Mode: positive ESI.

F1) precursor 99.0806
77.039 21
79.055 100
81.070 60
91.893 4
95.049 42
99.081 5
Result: Likely formula C6H10O ([M+H]+, ion C6H11O+). Retention 133 s.

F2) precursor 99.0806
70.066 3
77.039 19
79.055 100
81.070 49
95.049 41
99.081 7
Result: Likely formula C6H10O ([M+H]+, ion C6H11O+). Retention 137 s.

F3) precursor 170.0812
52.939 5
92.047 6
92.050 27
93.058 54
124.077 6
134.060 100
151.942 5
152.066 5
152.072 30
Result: [M+H]+ of C8H11NO3; best candidate, uncertain: pyridoxine, Cc1ncc(CO)c(CO)c1O. Retention 143 s.
Assigned peaks: 134.060: C8H8NO+ (loss of 2 H2O) | 124.077: C7H10NO+ (loss of CH2O2) | 93.058: C6H7N+• | 92.050: C6H6N+ (loss of C2H6O3)
Ranked candidates for C8H11NO3 [M+H]+: pyridoxine, Cc1ncc(CO)c(CO)c1O 53% | 3-hydroxy-2-(1-hydroxypropyl)-1H-pyridin-4-one, CCC(O)c1[nH]ccc(=O)c1O 12% | 3,5-bis(hydroxymethyl)-6-methyl-1H-pyridin-2-one, Cc1[nH]c(=O)c(CO)cc1CO 4% | other 31%

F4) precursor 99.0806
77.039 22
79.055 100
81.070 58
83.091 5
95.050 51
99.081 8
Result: Likely formula C6H10O ([M+H]+, ion C6H11O+). Retention 156 s.

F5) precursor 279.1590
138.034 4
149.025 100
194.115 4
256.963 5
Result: Likely formula C16H22O4 ([M+H]+, ion C16H23O4+). Much of the strong signal is not assigned to this ion. Retention 104 s.

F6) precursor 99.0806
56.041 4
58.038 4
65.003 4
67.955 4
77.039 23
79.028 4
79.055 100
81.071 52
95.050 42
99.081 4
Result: Likely formula C6H10O ([M+H]+, ion C6H11O+). Retention 130 s.

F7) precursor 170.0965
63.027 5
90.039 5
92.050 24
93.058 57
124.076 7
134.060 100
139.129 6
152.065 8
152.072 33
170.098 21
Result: The ion is C12H12N+. Much of the strong signal is not assigned to this ion. Retention 147 s.

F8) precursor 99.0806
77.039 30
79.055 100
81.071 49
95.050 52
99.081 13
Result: Likely formula C6H10O ([M+H]+, ion C6H11O+). Retention 160 s.

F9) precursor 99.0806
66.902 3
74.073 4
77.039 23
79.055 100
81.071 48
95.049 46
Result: Likely formula C6H10O ([M+H]+, ion C6H11O+). Retention 100 s.

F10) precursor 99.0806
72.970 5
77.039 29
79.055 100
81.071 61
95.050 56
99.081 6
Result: Likely formula C6H10O ([M+H]+, ion C6H11O+). Retention 96 s.

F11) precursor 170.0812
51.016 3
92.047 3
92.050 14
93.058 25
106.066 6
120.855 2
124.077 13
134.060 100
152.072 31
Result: Likely pyridoxine, Cc1ncc(CO)c(CO)c1O (C8H11NO3, [M+H]+). Likely class: Pyridines and derivatives. Retention 134 s.
Assigned peaks: 134.060: C8H8NO+ (loss of 2 H2O) | 124.077: C7H10NO+ (loss of CH2O2) | 106.066: C7H8N+ (loss of CH2O2 + H2O) | 93.058: C6H7N+• | 92.050: C6H6N+ (loss of C2H6O3)
Ranked candidates for C8H11NO3 [M+H]+: pyridoxine, Cc1ncc(CO)c(CO)c1O 88% | other 12%

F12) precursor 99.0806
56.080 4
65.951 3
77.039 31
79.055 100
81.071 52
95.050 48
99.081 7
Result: Likely formula C6H10O ([M+H]+, ion C6H11O+). Retention 114 s.

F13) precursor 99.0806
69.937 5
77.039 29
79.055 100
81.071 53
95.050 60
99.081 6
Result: Likely formula C6H10O ([M+H]+, ion C6H11O+). Retention 118 s.

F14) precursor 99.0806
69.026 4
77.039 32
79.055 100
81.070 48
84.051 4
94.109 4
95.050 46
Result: Likely formula C6H10O ([M+H]+, ion C6H11O+). Retention 141 s.

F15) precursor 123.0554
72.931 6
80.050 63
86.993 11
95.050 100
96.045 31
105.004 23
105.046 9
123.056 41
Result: The ion is C6H7N2O+. This scan alone may not settle the call. Retention 132 s.

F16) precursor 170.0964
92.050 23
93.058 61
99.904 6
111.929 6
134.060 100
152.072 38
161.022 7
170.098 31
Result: The ion is C12H12N+. Much of the strong signal is not assigned to this ion. Retention 151 s.

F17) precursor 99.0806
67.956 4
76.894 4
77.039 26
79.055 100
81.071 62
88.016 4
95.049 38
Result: Likely formula C6H10O ([M+H]+, ion C6H11O+). Retention 145 s.

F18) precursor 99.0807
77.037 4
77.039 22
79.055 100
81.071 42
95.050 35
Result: Likely formula C6H10O ([M+H]+, ion C6H11O+). Retention 125 s.

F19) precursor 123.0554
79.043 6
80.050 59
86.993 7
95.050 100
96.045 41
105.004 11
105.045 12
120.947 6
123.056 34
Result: The ion is C6H7N2O+. This scan alone may not settle the call. Retention 127 s.
Assigned peaks: 123.056: C6H7N2O+ precursor | 105.045: C6H5N2+ (loss of H2O) | 96.045: C5H6NO+ (loss of HCN) | 80.050: C5H6N+ (loss of HNCO)

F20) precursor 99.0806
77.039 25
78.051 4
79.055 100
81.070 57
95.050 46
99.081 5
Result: Likely formula C6H10O ([M+H]+, ion C6H11O+). Retention 103 s.

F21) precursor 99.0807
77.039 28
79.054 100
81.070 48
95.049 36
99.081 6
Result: Likely formula C6H10O ([M+H]+, ion C6H11O+). Retention 149 s.

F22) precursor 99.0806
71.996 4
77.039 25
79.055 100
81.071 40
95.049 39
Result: Likely formula C6H10O ([M+H]+, ion C6H11O+). Retention 107 s.

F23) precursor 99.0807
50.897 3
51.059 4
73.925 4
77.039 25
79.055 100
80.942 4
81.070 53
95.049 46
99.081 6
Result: Likely formula C6H10O ([M+H]+, ion C6H11O+). Retention 122 s.

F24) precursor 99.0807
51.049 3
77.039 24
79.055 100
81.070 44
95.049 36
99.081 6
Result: Likely formula C6H10O ([M+H]+, ion C6H11O+). Retention 152 s.

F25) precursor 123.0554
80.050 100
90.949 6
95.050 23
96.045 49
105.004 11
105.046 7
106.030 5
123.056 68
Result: Likely Nicotinamide, NC(=O)c1cccnc1 (C6H6N2O, [M+H]+). Likely class: Pyridines and derivatives. Retention 97 s.
Assigned peaks: 123.056: C6H7N2O+ precursor | 106.030: C6H4NO+ (loss of NH3) | 105.046: C6H5N2+ (loss of H2O) | 96.045: C5H6NO+ (loss of HCN) | 80.050: C5H6N+ (loss of HNCO)
Ranked candidates for C6H6N2O [M+H]+: Nicotinamide, NC(=O)c1cccnc1 80% | other 20%

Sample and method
Instrument: Thermo Fusion
Material: metabolite standards
Run type: standard
Data set: THSTI Mass Spectral Library for Metabolomics
Keywords: metabolomics, standards
MassIVE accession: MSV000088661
